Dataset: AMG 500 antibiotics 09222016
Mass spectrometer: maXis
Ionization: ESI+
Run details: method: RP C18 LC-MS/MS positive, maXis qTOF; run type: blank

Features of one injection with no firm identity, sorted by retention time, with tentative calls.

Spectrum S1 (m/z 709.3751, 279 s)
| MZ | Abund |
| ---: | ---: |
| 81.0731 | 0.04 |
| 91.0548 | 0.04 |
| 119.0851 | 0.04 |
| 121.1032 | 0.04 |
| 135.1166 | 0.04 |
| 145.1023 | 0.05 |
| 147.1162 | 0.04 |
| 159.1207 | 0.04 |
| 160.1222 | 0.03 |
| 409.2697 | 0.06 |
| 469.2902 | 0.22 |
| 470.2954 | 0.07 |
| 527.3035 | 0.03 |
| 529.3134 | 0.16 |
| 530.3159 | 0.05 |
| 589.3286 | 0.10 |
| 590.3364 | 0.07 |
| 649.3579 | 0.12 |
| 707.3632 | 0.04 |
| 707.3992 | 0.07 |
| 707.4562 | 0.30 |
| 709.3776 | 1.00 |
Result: Mass differences fit C6H12O6 to 529.3134. By mass alone: 147.1162 C11H15+, 135.1166 C10H15+, 119.0851 C9H11+, 91.0548 C7H7+. No formula scored well. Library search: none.

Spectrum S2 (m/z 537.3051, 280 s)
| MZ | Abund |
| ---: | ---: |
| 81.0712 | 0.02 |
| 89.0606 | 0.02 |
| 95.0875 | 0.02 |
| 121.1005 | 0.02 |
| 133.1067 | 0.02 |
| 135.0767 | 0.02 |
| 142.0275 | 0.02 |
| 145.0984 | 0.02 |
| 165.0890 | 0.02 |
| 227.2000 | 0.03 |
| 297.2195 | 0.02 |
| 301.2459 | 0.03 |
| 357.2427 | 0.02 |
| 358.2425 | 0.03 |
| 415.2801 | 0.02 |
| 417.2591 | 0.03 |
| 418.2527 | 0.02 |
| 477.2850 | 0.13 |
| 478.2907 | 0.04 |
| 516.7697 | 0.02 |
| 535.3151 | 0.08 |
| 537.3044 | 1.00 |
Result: Mass differences fit C2H4O2 to 477.2850, C6H12O6 to 357.2427. By mass alone: 121.1005 C9H13+, 89.0606 C4H9O2+. No formula scored well. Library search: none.

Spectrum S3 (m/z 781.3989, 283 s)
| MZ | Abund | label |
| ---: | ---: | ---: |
| 79.0562 | 0.05 |  |
| 95.0869 | 0.04 |  |
| 111.0445 | 0.04 | C6H7O2+ |
| 131.0856 | 0.04 | C10H11+ |
| 143.0844 | 0.04 |  |
| 145.1012 | 0.05 | C11H13+ |
| 157.0999 | 0.04 |  |
| 175.1492 | 0.03 | C13H19+ |
| 321.2590 | 0.04 | C24H33+ |
| 339.2656 | 0.05 | C22H36NaO+ |
| 421.2724 | 0.05 |  |
| 481.2971 | 0.05 | C23H45O10+ |
| 541.3182 | 0.17 | C25H49O12+ |
| 542.3181 | 0.07 | C30H47NaO7+• |
| 562.2772 | 0.04 | C28H43NaO10+• |
| 601.3328 | 0.22 | C32H50NaO9+ (C6H12O6 lost) |
| 661.3545 | 0.17 |  |
| 662.3615 | 0.09 |  |
| 721.3771 | 0.11 | C36H58NaO13+ (C2H4O2 lost) |
| 778.4178 | 0.04 |  |
| 779.4175 | 0.10 |  |
| 781.4020 | 1.00 | C38H62NaO15+ precursor |
Result: Ion formula probably C38H62NaO15+. (p = 0.54)

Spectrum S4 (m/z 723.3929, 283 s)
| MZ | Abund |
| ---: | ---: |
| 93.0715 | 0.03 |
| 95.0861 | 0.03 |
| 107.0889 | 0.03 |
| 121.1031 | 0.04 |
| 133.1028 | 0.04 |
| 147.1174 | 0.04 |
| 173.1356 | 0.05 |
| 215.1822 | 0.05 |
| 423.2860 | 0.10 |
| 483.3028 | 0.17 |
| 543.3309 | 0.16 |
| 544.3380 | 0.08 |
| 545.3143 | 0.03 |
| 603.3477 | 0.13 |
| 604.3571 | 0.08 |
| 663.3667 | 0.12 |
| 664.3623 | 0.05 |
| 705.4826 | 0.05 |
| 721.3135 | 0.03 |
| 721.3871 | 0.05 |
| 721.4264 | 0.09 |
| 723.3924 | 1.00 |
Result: Mass differences fit C6H12O6 to 543.3309. By mass alone: 147.1174 C11H15+, 95.0861 C7H11+. No formula scored well. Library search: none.

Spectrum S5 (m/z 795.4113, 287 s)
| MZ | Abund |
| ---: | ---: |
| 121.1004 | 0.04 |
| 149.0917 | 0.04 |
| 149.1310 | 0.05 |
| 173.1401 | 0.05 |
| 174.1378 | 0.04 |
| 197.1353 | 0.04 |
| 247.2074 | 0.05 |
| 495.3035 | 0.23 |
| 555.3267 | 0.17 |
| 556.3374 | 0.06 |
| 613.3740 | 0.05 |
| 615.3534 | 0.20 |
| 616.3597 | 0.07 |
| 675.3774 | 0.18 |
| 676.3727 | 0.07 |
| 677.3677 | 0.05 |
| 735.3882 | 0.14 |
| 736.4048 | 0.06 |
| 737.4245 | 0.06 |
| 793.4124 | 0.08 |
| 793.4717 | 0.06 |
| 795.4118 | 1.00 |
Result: Mass differences fit C2H4O2 to 735.3882. By mass alone: 149.0917 C5H13N2O3+, 121.1004 C9H13+. No formula scored well. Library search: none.

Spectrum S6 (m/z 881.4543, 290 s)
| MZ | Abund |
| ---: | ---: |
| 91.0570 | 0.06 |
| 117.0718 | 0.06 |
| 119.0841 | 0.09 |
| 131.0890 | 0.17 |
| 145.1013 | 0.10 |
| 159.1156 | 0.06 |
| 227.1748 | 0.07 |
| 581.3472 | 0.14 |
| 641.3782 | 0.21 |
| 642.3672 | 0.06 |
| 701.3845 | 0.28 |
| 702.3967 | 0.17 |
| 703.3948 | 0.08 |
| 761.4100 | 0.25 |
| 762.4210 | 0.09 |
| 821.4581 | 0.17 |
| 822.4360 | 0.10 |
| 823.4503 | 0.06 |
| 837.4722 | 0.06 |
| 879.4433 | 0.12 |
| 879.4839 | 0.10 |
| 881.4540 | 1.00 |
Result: By mass alone: 145.1013 C11H13+. No formula scored well. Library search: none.

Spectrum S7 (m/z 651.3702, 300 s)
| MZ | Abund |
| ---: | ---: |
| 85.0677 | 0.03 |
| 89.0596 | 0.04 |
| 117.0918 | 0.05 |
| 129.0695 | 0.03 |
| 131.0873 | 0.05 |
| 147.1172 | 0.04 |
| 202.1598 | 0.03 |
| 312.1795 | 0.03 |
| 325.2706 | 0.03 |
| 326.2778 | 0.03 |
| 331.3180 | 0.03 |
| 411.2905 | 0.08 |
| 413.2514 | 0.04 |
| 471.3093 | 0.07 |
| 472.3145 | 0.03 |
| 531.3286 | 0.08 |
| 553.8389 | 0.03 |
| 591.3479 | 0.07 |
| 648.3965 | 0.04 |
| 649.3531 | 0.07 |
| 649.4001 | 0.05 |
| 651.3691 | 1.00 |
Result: Mass differences fit C2H4O2 to 591.3479, C6H12O6 to 471.3093. By mass alone: 147.1172 C11H15+, 129.0695 C10H9+, 117.0918 C6H13O2+, 89.0596 C4H9O2+. Commonly read as 89.0596 (polyethylene glycol unit), though other structures fit. No formula scored well. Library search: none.

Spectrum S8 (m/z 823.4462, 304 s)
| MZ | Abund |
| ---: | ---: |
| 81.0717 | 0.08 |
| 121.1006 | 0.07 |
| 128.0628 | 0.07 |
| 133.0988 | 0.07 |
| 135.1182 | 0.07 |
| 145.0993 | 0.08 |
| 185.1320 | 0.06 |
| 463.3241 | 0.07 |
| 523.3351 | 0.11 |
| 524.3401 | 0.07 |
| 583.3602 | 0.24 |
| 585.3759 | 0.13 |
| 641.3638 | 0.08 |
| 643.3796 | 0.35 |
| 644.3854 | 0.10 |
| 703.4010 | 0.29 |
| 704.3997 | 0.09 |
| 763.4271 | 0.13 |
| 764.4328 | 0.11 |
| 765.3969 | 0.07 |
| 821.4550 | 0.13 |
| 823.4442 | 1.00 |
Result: Mass differences fit C2H4O2 to 763.4271, C6H12O6 to 643.3796. By mass alone: 121.1006 C9H13+. No formula scored well. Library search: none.

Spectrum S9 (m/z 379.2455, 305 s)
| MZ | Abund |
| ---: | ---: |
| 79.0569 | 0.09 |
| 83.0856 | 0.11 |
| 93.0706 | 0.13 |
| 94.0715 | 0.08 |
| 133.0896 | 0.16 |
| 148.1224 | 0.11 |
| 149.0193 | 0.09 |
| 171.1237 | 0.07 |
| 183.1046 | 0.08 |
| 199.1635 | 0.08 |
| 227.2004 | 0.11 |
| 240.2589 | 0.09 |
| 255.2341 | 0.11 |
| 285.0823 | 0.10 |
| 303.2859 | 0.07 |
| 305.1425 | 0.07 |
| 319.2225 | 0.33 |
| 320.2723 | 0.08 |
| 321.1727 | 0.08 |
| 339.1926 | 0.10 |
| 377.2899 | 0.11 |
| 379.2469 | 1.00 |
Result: Ion formula probably C20H36NaO5+.

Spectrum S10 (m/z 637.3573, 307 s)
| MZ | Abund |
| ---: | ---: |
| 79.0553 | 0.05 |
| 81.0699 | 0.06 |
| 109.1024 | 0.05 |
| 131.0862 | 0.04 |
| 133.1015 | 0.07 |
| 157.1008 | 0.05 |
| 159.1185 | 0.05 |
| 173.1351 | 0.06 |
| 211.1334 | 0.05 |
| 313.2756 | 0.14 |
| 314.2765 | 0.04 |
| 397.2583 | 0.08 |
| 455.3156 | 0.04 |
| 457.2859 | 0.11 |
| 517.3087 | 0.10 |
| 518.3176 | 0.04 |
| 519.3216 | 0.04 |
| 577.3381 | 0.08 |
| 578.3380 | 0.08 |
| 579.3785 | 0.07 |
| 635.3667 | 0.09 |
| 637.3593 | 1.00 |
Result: Mass differences fit C2H4O2 to 577.3381. By mass alone: 157.1008 C12H13+, 133.1015 C10H13+, 131.0862 C10H11+, 81.0699 C6H9+. No formula scored well. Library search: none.

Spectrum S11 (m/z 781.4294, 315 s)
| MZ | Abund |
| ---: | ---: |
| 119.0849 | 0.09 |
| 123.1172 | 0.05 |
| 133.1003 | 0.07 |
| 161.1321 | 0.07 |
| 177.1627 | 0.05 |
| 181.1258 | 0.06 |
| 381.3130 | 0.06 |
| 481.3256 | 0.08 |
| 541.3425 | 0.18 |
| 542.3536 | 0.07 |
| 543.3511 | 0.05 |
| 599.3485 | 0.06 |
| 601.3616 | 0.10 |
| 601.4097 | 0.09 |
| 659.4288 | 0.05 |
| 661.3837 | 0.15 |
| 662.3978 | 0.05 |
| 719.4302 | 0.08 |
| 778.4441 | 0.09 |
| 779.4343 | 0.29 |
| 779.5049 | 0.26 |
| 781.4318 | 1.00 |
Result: By mass alone: 161.1321 C12H17+, 133.1003 C10H13+, 123.1172 C9H15+, 119.0849 C9H11+. No formula scored well. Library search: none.

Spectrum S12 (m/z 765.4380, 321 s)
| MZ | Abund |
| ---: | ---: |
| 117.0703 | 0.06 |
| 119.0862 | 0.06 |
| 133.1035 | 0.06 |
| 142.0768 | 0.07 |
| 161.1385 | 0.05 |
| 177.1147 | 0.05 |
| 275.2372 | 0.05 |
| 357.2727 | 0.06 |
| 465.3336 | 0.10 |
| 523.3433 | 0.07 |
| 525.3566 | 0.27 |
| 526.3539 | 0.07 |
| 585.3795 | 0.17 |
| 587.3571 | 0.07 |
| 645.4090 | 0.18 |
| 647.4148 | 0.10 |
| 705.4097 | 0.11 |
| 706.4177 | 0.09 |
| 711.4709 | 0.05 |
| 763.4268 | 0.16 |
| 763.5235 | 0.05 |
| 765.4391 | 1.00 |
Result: Ion formula probably C41H65O13+. A better scan would help confirm this.

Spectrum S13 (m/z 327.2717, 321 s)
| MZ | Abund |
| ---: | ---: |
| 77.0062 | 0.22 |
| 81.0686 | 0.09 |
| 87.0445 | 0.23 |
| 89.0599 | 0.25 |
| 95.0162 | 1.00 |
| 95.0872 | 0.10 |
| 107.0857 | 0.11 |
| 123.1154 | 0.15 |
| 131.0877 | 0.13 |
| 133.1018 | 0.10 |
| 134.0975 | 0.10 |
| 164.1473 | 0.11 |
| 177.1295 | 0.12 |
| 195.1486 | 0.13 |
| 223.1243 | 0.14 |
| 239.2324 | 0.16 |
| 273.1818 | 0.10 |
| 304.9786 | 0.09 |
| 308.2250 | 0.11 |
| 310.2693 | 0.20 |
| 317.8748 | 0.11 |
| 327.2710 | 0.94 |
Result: By mass alone: 107.0857 C8H11+, 89.0599 C4H9O2+, 87.0445 C4H7O2+. Commonly read as 89.0599 (polyethylene glycol unit), though other structures fit. No formula scored well. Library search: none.

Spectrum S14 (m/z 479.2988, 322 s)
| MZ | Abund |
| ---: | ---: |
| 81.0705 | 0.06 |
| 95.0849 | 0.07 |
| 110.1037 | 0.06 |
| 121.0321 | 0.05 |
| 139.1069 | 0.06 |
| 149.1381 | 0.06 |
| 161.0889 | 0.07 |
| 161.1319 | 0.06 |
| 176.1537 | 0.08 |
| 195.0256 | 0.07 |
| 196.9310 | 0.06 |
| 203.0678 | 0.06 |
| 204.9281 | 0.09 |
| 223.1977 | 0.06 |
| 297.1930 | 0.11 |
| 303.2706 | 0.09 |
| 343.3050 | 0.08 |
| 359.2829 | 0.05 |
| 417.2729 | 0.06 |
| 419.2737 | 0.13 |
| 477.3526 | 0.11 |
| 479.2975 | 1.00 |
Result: Ion formula probably C25H44NaO7+.

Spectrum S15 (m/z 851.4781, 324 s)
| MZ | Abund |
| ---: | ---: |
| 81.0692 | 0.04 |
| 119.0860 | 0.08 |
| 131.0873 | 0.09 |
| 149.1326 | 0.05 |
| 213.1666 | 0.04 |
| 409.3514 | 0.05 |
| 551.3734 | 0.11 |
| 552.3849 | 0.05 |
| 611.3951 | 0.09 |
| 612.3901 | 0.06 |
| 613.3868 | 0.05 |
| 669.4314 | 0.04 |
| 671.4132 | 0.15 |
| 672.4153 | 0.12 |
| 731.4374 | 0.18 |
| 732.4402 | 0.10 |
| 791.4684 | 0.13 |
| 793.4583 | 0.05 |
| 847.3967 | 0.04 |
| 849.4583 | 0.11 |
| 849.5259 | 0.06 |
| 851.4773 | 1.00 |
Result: Mass differences fit C6H12O6 to 671.4132. By mass alone: 149.1326 C11H17+, 119.0860 C9H11+, 81.0692 C6H9+. No formula scored well. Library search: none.

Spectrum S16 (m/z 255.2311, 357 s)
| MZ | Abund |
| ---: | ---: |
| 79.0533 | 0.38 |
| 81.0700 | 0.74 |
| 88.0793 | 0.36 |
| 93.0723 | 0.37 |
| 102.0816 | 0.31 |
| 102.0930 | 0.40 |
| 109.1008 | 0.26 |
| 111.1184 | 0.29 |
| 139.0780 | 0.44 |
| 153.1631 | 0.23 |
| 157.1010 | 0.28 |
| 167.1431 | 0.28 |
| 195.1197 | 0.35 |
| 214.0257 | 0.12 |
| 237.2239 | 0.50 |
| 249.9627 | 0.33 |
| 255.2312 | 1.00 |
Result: C16H31O2+; most likely C16H30O2 as [M+H]+. No structure assigned.

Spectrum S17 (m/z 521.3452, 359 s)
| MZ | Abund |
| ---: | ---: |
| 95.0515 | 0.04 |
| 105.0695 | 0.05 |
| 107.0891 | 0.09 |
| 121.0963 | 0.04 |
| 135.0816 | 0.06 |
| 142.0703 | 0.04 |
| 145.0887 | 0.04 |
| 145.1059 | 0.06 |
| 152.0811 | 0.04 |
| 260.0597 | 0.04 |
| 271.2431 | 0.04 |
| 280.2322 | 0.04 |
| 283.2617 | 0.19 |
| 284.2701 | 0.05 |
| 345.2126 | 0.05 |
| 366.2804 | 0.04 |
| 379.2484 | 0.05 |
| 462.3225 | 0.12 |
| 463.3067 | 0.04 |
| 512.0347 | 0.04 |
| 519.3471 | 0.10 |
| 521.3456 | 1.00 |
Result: By mass alone: 152.0811 C7H10N3O+, 121.0963 C4H13N2O2+, 105.0695 C8H9+. No formula scored well. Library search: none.

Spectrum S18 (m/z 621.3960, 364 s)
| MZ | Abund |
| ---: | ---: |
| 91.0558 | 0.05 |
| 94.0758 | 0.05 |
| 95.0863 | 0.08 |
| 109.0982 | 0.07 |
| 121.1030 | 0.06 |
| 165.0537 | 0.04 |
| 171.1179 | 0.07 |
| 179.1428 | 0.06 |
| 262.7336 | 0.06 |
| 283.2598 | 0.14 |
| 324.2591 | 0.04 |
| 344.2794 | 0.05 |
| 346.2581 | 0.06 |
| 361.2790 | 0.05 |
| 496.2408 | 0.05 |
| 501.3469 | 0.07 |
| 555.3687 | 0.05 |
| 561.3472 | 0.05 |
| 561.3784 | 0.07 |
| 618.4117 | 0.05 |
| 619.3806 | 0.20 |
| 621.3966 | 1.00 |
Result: By mass alone: 95.0863 C7H11+. No formula scored well. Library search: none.

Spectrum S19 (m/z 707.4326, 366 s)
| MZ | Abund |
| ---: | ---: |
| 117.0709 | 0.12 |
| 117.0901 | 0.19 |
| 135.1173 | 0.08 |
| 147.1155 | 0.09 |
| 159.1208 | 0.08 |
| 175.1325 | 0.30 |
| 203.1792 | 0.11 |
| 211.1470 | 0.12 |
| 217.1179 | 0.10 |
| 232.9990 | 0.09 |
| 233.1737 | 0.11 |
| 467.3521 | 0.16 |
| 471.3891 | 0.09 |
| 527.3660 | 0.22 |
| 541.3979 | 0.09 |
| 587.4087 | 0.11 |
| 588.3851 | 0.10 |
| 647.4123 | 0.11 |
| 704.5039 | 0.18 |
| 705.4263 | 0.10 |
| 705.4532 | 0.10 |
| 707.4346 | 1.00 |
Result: Mass differences fit C2H4O2 to 647.4123, C6H12O6 to 527.3660. By mass alone: 135.1173 C10H15+. No formula scored well. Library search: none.

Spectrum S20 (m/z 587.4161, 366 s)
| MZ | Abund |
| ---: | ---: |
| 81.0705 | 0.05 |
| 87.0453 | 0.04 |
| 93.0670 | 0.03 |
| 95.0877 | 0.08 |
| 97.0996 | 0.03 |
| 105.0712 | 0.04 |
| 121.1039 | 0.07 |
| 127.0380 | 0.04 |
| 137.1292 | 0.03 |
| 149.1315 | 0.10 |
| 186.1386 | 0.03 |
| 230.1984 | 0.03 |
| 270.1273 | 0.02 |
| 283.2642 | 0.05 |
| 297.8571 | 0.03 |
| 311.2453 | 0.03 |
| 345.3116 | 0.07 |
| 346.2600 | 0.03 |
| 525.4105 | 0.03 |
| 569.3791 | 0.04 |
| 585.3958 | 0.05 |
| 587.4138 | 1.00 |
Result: By mass alone: 81.0705 C6H9+. No formula scored well. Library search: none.

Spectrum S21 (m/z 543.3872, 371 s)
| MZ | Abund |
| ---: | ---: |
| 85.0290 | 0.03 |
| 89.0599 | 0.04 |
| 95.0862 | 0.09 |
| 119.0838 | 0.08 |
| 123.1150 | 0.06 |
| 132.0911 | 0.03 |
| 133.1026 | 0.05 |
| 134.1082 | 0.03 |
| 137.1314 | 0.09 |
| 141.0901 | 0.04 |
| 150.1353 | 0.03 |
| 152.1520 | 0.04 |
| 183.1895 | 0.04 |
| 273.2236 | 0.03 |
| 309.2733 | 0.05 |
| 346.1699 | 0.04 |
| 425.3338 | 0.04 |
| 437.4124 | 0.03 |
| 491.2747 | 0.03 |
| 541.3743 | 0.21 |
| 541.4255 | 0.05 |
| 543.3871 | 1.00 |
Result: Ion formula C28H56NaO8+; adduct and structure open. This ion alone may not settle the call.

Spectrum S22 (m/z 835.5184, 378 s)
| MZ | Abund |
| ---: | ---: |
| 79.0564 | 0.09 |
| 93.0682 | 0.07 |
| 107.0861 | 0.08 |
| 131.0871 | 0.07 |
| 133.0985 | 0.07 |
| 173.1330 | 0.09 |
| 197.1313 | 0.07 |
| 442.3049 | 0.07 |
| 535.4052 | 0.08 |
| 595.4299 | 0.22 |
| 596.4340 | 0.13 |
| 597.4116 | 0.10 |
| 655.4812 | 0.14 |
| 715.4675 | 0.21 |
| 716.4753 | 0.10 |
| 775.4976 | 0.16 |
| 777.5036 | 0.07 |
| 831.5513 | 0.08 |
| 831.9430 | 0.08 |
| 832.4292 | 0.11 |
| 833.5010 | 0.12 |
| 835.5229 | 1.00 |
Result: Mass differences fit C2H4O2 to 775.4976. By mass alone: 173.1330 C13H17+, 107.0861 C8H11+. No formula scored well. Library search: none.
